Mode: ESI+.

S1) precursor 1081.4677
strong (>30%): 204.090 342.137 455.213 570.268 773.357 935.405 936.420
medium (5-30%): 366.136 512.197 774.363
Mass differences fit C6H10O4 to 935.405. Retention 138 s.

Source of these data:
Organism: Homo sapiens
Mass spectrometer: impact
Material: feces
Extract: ethanol-water (9:1)
Time: day 0
Clinical group: healthy
Method: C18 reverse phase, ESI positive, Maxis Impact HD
Title: Malawi Legume Study
Tags: Stool, metabolomics
